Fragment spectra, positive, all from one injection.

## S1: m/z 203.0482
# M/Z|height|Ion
57.9883|7|
58.9964|100|
73.0071|3|
73.0143|8|
76.0397|5|C2H6NO2+ (loss of C5H5NOS)
86.9875|26|
88.0220|11|C3H6NS+ (loss of C4H5NO3)
91.0549|3|
100.0187|87|
116.0159|46|C4H6NOS+ (loss of C3H5NO2)
130.0652|3|
144.0153|3|
157.0446|3|
162.0338|3|
Assignment: C7H11N2O3S+; most likely C7H10N2O3S as [M+H]+. No structure assigned. (p = 0.73). Elutes at 3.8 min.
Candidates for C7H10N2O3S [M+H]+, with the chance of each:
  19% CC1=NC(C(=O)NCC(=O)O)CS1 (in silico)
  81% not listed

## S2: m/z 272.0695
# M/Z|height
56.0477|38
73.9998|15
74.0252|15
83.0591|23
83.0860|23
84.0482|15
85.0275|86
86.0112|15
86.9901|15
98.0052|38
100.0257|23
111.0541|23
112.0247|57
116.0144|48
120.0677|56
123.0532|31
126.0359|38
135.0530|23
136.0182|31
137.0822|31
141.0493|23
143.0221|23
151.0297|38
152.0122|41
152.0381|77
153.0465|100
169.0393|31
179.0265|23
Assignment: Candidate ion formulas, none certain: C10H14N3O4S+, score 0.73. The first would be C10H13N3O4S as [M+H]+. Under C10H14N3O4S+: main product ions: 179.0265 C8H7N2OS+, 153.0465 C7H9N2S+, 152.0381 C4H10NO3S+, 141.0493 C6H9N2S+, 126.0359 C6H8NS+, 111.0541 C5H7N2O+, 98.0052 C4H4NS+, 86.9901 C3H3OS+, 85.0275 C4H5O2+, 83.0860 C6H11+, 83.0591 C4H7N2+. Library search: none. Elutes at 3.8 min.

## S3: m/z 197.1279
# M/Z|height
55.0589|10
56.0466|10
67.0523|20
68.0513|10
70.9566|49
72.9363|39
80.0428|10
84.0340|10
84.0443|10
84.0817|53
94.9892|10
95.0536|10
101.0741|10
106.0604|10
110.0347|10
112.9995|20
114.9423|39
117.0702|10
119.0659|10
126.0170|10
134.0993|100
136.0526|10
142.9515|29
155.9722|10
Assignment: Ion formula C10H17N2O2+; adduct and structure open. A better scan would help confirm this. Some main peaks are unassigned, so the spectrum may be mixed. Elutes at 3.8 min.

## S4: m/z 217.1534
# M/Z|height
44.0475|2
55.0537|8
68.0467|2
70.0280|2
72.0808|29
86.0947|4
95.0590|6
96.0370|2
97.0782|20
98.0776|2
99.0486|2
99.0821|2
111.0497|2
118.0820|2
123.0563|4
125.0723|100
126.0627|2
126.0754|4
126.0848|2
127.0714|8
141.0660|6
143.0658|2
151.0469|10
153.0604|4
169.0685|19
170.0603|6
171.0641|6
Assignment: Ion formula probably C10H21N2O3+. A better scan would help confirm this. Some main peaks are unassigned, so the spectrum may be mixed. The spectrum may be mixed. Elutes at 3.8 min.

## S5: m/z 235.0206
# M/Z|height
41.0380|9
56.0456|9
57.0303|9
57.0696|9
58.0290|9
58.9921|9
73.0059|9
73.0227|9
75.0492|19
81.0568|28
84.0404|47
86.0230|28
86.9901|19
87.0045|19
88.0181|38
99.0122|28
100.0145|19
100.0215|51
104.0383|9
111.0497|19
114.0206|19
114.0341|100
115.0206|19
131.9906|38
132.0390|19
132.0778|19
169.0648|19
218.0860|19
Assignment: Low-mass fragments fit 86.0230 C3H4NO2+, 41.0380 C3H5+. Formula: undetermined. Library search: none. The spectrum may be mixed. Elutes at 3.8 min.

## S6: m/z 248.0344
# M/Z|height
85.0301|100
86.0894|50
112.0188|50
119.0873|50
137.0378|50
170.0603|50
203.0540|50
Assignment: Ion formula C7H15KNO4S+; adduct and structure open. Another ion of the same compound would help confirm this. Elutes at 3.8 min.

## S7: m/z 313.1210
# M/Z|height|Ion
56.0498|67|C3H6N+
91.0536|33|C7H7+
104.0555|33|
123.0407|33|C2H7N2O4+ (loss of C12H14S)
136.0805|100|
137.0329|33|C6H5N2O2+ (loss of C8H16O2S)
148.0329|33|
210.0943|33|C11H16NOS+ (loss of C3H5NO3)
267.0980|67|
Assignment: Ion formula probably C14H21N2O4S+. (p = 0.61) The spectrum may be mixed. Elutes at 3.8 min.
Candidates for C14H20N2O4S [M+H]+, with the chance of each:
  39% Tyr-Met, CSCCC(NC(=O)C(N)Cc1ccc(O)cc1)C(=O)O
  10% Methionyl-tyrosine, CSCCC(N)C(=O)NC(Cc1ccc(O)cc1)C(=O)O
  51% not listed

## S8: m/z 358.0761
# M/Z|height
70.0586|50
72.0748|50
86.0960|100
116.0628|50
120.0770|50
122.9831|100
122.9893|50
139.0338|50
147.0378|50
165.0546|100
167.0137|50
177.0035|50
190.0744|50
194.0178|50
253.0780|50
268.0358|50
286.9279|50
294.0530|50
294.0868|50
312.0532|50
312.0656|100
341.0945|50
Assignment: Ion formula probably C18H14ClFN3O2+. Elutes at 3.8 min.

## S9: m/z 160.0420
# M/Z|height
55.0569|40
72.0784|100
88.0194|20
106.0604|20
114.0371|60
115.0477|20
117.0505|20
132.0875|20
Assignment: Ion formula probably C6H10NO2S+. A better scan would help confirm this. Some main peaks are unassigned, so the spectrum may be mixed. Elutes at 3.8 min.

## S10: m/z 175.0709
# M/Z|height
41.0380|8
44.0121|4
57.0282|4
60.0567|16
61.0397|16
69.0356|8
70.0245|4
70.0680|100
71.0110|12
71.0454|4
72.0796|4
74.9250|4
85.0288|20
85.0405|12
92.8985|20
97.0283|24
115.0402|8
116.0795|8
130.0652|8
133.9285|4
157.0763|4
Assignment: Low-mass fragments fit 85.0405 C3H5N2O+, 85.0288 C4H5O2+, 41.0380 C3H5+. Formula: undetermined. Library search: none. The spectrum may be mixed. Elutes at 3.8 min.

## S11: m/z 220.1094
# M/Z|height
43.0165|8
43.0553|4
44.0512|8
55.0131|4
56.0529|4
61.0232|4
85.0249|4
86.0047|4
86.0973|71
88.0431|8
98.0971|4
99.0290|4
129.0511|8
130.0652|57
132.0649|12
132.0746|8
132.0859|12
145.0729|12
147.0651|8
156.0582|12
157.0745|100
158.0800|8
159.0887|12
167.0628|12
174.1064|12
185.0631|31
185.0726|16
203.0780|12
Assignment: Ion formula probably C11H14N3O2+. The call may need more than this one scan. Elutes at 3.8 min.

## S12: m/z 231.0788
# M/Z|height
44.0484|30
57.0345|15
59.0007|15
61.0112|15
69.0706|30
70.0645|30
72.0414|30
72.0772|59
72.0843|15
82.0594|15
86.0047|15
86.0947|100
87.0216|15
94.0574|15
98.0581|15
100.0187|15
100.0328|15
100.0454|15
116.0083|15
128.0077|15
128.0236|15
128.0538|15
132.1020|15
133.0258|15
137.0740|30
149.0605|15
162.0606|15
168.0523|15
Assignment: Ion formula probably C9H15N2O3S+. Another ion of the same compound would help confirm this. Some main peaks are unassigned, so the spectrum may be mixed. The spectrum may be mixed. Elutes at 3.8 min.

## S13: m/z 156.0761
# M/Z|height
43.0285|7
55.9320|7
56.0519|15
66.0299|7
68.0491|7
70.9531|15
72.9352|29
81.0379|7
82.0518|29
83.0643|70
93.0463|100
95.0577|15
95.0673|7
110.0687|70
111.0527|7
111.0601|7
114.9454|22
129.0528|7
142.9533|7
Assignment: Ion formula C6H10N3O2+; adduct and structure open. A better scan would help confirm this. Some main peaks are unassigned, so the spectrum may be mixed. Elutes at 3.8 min.

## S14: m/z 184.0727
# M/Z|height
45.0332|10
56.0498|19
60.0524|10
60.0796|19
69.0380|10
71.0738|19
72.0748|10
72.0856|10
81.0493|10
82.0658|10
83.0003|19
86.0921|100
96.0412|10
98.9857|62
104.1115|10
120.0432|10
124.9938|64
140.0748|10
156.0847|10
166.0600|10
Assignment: Ion formula C5H15NO4P+; adduct and structure open. Some main peaks are unassigned, so the spectrum may be mixed. Elutes at 3.8 min.

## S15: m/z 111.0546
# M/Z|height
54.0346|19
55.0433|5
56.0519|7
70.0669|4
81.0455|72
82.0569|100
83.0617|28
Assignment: Ion formula probably C5H7N2O+. May be an in-source fragment. Elutes at 3.8 min.

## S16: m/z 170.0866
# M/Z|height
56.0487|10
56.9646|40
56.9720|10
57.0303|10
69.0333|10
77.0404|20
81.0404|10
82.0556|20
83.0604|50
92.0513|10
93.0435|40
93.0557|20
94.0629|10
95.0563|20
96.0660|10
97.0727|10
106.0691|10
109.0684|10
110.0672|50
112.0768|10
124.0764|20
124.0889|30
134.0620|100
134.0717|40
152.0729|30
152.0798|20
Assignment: Formula: undetermined. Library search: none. Elutes at 3.9 min.

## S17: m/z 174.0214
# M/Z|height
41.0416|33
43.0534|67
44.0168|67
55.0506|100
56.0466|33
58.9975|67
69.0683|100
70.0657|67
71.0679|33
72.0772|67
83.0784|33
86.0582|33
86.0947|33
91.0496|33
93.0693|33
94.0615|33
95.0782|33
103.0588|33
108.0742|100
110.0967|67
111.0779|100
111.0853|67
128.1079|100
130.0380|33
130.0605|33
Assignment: Ion formula C6H8NO3S+; adduct and structure open. Another ion of the same compound would help confirm this. Some main peaks are unassigned, so the spectrum may be mixed. Elutes at 3.9 min.

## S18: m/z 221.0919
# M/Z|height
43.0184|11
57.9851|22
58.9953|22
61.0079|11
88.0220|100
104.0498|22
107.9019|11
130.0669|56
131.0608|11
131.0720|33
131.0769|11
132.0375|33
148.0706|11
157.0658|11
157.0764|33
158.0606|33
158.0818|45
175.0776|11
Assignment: Ion formula probably C11H13N2O3+. The call may need more than this one scan. Some main peaks are unassigned, so the spectrum may be mixed. Elutes at 3.9 min.

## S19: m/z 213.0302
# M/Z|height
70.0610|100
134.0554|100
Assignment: Ion formula C6H10N2NaO3S+; adduct and structure open. Another ion of the same compound would help confirm this. Elutes at 3.9 min.

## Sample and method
Organism or sample type: Homo sapiens
Acquired on: ABI Sciex 6600 TripleTOF
Sample: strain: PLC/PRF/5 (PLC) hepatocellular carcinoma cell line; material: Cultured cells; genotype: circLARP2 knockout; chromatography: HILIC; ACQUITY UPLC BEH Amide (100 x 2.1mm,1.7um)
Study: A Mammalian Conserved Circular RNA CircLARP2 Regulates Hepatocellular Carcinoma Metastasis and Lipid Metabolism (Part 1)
